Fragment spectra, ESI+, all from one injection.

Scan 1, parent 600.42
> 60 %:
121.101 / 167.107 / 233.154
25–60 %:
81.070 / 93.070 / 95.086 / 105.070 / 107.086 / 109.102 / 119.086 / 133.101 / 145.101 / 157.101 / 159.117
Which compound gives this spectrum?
Low-mass fragments fit 159.117 C12H15+, 157.101 C12H13+, 145.101 C11H13+, 119.086 C9H11+, 109.102 C8H13+, 107.086 C8H11+, 105.070 C8H9+, 95.086 C7H11+, 93.070 C7H9+, 81.070 C6H9+. No formula scored well. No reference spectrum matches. Retention time: 506 s.

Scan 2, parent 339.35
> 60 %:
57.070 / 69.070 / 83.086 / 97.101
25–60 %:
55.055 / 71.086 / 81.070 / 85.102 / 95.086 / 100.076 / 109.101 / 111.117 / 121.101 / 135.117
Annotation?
Low-mass fragments fit 111.117 C8H15+, 109.101 C8H13+, 100.076 C5H10NO+, 97.101 C7H13+, 95.086 C7H11+, 85.102 C6H13+, 83.086 C6H11+, 81.070 C6H9+, 71.086 C5H11+, 69.070 C5H9+. No formula scored well. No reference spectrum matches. Retention time: 506 s.

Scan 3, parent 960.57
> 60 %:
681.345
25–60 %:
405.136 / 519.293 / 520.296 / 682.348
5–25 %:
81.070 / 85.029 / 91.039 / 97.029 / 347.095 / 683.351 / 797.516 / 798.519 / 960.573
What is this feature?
Low-mass fragments fit 97.029 C5H5O2+, 91.039 C3H7O3+, 85.029 C4H5O2+, 81.070 C6H9+. No formula scored well. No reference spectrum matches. Retention time: 507 s.

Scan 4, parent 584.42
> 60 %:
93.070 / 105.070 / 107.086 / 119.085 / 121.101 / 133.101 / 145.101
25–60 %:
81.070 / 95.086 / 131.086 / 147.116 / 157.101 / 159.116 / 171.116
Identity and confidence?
Low-mass fragments fit 145.101 C11H13+, 131.086 C10H11+, 119.085 C9H11+, 107.086 C8H11+, 105.070 C8H9+, 95.086 C7H11+, 93.070 C7H9+, 81.070 C6H9+. No formula scored well. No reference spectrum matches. Retention time: 507 s.

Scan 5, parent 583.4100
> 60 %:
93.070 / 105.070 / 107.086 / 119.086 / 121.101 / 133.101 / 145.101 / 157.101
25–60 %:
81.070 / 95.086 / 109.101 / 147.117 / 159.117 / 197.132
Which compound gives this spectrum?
Low-mass fragments fit 159.117 C12H15+, 157.101 C12H13+, 147.117 C11H15+, 145.101 C11H13+, 119.086 C9H11+, 109.101 C8H13+, 107.086 C8H11+, 105.070 C8H9+, 95.086 C7H11+, 93.070 C7H9+, 81.070 C6H9+. No formula scored well. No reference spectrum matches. Retention time: 508 s.

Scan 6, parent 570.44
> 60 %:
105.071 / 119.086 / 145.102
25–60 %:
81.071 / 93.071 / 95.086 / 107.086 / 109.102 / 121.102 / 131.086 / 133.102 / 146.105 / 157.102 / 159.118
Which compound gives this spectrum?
Ion formula probably C40H57O2+. The selected precursor is its M+1 isotope peak. (p = 0.51). Retention time: 509 s.

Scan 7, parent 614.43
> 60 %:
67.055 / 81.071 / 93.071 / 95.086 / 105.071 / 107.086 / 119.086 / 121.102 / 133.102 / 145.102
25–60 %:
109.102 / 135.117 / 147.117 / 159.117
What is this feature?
Low-mass fragments fit 159.117 C12H15+, 147.117 C11H15+, 145.102 C11H13+, 119.086 C9H11+, 109.102 C8H13+. No formula scored well. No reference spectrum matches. Retention time: 509 s.

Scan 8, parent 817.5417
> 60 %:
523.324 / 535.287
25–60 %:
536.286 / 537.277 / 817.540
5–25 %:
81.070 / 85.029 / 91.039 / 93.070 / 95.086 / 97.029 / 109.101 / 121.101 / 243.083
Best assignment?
Low-mass fragments fit 109.101 C8H13+, 97.029 C5H5O2+, 95.086 C7H11+, 93.070 C7H9+, 91.039 C3H7O3+, 85.029 C4H5O2+, 81.070 C6H9+. No formula scored well. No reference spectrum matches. Retention time: 511 s.

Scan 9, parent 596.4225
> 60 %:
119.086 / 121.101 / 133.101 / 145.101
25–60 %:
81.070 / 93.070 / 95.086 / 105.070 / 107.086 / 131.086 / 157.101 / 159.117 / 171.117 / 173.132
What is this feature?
Low-mass fragments fit 173.132 C13H17+, 171.117 C13H15+, 159.117 C12H15+, 157.101 C12H13+, 145.101 C11H13+, 131.086 C10H11+, 119.086 C9H11+, 107.086 C8H11+, 105.070 C8H9+, 95.086 C7H11+, 93.070 C7H9+, 81.070 C6H9+. No formula scored well. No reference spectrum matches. Retention time: 512 s.

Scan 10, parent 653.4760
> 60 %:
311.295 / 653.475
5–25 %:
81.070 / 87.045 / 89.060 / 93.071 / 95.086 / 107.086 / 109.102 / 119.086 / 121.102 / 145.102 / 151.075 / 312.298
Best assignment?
Low-mass fragments fit 119.086 C9H11+, 109.102 C8H13+, 107.086 C8H11+, 95.086 C7H11+, 89.060 C4H9O2+, 87.045 C4H7O2+, 81.070 C6H9+. No formula scored well. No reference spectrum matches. Retention time: 512 s.

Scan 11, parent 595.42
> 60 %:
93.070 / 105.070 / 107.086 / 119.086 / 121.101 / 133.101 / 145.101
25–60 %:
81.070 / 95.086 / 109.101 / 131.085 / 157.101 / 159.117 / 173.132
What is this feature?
Low-mass fragments fit 173.132 C13H17+, 159.117 C12H15+, 157.101 C12H13+, 145.101 C11H13+, 131.085 C10H11+, 119.086 C9H11+, 109.101 C8H13+, 107.086 C8H11+, 105.070 C8H9+, 95.086 C7H11+, 93.070 C7H9+, 81.070 C6H9+. No formula scored well. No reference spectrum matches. Retention time: 512 s.

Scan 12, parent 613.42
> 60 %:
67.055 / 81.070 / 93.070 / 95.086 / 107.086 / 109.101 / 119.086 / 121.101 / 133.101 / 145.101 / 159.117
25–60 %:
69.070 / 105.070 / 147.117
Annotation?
Low-mass fragments fit 159.117 C12H15+, 147.117 C11H15+, 145.101 C11H13+, 119.086 C9H11+, 109.101 C8H13+, 107.086 C8H11+, 105.070 C8H9+, 95.086 C7H11+, 93.070 C7H9+, 81.070 C6H9+, 69.070 C5H9+. No formula scored well. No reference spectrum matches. Retention time: 512 s.

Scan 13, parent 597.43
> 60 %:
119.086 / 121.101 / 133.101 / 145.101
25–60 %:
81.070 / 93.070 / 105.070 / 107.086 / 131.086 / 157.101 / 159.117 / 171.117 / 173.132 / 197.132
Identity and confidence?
Low-mass fragments fit 173.132 C13H17+, 171.117 C13H15+, 159.117 C12H15+, 157.101 C12H13+, 145.101 C11H13+, 131.086 C10H11+, 119.086 C9H11+, 107.086 C8H11+, 105.070 C8H9+, 93.070 C7H9+, 81.070 C6H9+. No formula scored well. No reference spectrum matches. Retention time: 513 s.

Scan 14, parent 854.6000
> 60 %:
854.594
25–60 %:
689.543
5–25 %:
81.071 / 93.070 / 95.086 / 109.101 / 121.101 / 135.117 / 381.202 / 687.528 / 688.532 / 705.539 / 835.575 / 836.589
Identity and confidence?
Low-mass fragments fit 109.101 C8H13+, 95.086 C7H11+, 93.070 C7H9+. No formula scored well. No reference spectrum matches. Retention time: 514 s.

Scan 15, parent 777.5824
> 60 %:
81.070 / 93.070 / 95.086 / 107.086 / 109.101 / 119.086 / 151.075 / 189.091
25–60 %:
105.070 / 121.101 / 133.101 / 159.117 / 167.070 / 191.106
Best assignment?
Low-mass fragments fit 159.117 C12H15+, 119.086 C9H11+, 109.101 C8H13+, 107.086 C8H11+, 105.070 C8H9+, 95.086 C7H11+, 93.070 C7H9+, 81.070 C6H9+. No formula scored well. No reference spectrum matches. Retention time: 515 s.

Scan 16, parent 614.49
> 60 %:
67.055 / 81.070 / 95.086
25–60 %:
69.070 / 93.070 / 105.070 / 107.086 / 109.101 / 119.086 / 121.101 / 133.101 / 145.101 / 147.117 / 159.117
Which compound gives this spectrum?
Low-mass fragments fit 159.117 C12H15+, 147.117 C11H15+, 145.101 C11H13+, 119.086 C9H11+, 109.101 C8H13+, 107.086 C8H11+, 105.070 C8H9+, 95.086 C7H11+, 93.070 C7H9+, 81.070 C6H9+, 69.070 C5H9+. No formula scored well. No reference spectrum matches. Retention time: 516 s.

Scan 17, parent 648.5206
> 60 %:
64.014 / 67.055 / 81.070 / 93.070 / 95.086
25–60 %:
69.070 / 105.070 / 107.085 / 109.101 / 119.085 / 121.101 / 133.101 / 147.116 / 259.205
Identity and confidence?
Low-mass fragments fit 119.085 C9H11+, 109.101 C8H13+, 107.085 C8H11+, 105.070 C8H9+, 95.086 C7H11+, 93.070 C7H9+, 81.070 C6H9+, 69.070 C5H9+. No formula scored well. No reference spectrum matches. Retention time: 516 s.

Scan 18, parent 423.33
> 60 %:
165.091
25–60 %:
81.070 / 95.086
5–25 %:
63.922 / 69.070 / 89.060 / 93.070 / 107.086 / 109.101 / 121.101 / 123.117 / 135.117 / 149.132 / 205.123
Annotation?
Low-mass fragments fit 149.132 C11H17+, 123.117 C9H15+, 109.101 C8H13+, 107.086 C8H11+, 95.086 C7H11+, 93.070 C7H9+, 89.060 C4H9O2+, 81.070 C6H9+, 69.070 C5H9+. No formula scored well. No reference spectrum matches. Retention time: 516 s.

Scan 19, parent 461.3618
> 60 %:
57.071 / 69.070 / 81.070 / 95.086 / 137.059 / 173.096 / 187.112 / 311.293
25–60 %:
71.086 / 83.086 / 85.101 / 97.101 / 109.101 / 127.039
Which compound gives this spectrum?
Low-mass fragments fit 173.096 C12H13O+, 127.039 C6H7O3+, 109.101 C8H13+, 97.101 C7H13+, 95.086 C7H11+, 85.101 C6H13+, 83.086 C6H11+, 81.070 C6H9+, 71.086 C5H11+, 69.070 C5H9+. No formula scored well. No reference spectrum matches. Retention time: 516 s.

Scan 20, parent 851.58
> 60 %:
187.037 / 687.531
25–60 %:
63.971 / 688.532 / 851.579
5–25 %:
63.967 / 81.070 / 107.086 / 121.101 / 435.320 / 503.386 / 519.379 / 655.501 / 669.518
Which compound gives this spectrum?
Low-mass fragments fit 107.086 C8H11+, 81.070 C6H9+. No formula scored well. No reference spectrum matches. Retention time: 517 s.

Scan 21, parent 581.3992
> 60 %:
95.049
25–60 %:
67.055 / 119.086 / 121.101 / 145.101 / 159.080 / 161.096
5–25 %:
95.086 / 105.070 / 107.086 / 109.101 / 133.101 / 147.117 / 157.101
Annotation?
Low-mass fragments fit 157.101 C12H13+, 147.117 C11H15+, 145.101 C11H13+, 119.086 C9H11+, 109.101 C8H13+, 107.086 C8H11+, 105.070 C8H9+, 95.086 C7H11+, 95.049 C6H7O+. No formula scored well. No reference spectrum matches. Retention time: 517 s.

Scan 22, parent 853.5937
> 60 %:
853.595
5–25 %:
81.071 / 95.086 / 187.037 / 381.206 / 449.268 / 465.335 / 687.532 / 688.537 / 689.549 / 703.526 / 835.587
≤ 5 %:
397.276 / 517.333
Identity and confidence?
No formula scored well. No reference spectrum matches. Retention time: 518 s.

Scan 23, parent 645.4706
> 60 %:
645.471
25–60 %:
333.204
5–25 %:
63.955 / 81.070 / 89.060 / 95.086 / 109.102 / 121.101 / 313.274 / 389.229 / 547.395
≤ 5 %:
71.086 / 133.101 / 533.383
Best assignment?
Low-mass fragments fit 109.102 C8H13+, 89.060 C4H9O2+, 81.070 C6H9+, 71.086 C5H11+. Possible markers: 89.060 (polyethylene glycol unit). No formula scored well. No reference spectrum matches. Retention time: 518 s.

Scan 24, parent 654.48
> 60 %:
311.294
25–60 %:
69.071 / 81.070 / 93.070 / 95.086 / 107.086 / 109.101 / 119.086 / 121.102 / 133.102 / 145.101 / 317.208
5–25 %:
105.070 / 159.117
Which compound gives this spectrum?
Low-mass fragments fit 159.117 C12H15+, 145.101 C11H13+, 119.086 C9H11+, 109.101 C8H13+, 107.086 C8H11+, 105.070 C8H9+, 95.086 C7H11+, 93.070 C7H9+, 81.070 C6H9+. No formula scored well. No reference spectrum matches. Retention time: 519 s.

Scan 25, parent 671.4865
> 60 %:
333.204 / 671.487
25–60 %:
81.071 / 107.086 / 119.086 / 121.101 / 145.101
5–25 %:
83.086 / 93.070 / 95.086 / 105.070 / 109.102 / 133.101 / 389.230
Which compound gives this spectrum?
Low-mass fragments fit 145.101 C11H13+, 119.086 C9H11+, 109.102 C8H13+, 107.086 C8H11+, 105.070 C8H9+, 95.086 C7H11+, 93.070 C7H9+, 83.086 C6H11+. No formula scored well. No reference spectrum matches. Retention time: 519 s.

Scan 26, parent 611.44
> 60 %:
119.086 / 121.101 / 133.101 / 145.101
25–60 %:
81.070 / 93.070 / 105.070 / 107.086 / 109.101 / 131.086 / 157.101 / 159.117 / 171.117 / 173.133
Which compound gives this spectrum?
Low-mass fragments fit 173.133 C13H17+, 171.117 C13H15+, 159.117 C12H15+, 157.101 C12H13+, 145.101 C11H13+, 131.086 C10H11+, 119.086 C9H11+, 109.101 C8H13+, 107.086 C8H11+, 105.070 C8H9+, 93.070 C7H9+, 81.070 C6H9+. No formula scored well. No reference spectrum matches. Retention time: 520 s.

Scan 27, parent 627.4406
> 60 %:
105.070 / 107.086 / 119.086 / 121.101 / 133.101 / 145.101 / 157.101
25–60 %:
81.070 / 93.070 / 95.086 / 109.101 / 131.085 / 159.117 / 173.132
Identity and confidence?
Low-mass fragments fit 173.132 C13H17+, 159.117 C12H15+, 157.101 C12H13+, 145.101 C11H13+, 131.085 C10H11+, 119.086 C9H11+, 109.101 C8H13+, 107.086 C8H11+, 105.070 C8H9+, 95.086 C7H11+, 93.070 C7H9+, 81.070 C6H9+. No formula scored well. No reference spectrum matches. Retention time: 520 s.

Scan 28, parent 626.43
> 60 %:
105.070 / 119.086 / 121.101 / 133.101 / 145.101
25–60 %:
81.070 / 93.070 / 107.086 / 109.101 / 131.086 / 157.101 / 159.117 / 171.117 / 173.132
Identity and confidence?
Low-mass fragments fit 173.132 C13H17+, 171.117 C13H15+, 159.117 C12H15+, 157.101 C12H13+, 145.101 C11H13+, 131.086 C10H11+, 119.086 C9H11+, 109.101 C8H13+, 107.086 C8H11+, 105.070 C8H9+, 93.070 C7H9+, 81.070 C6H9+. No formula scored well. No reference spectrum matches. Retention time: 520 s.

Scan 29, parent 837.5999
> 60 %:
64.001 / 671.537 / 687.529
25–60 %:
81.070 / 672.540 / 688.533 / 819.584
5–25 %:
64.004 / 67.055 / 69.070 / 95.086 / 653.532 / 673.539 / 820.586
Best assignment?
Low-mass fragments fit 95.086 C7H11+, 81.070 C6H9+, 69.070 C5H9+, 67.055 C5H7+. No formula scored well. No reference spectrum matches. Retention time: 521 s.

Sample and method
Organism or sample type: Euphorbiaceae
Mass spectrometer: Q-Exactive Plus
Preparation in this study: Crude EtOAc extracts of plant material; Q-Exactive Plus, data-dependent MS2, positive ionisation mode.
Setting: New Caledonia
Extract: ethyl acetate
Material: plant crude extract
Method: Q-Exactive Plus, ddMS2, positive mode
Project: New Caledonian Euphorbiaceae part1
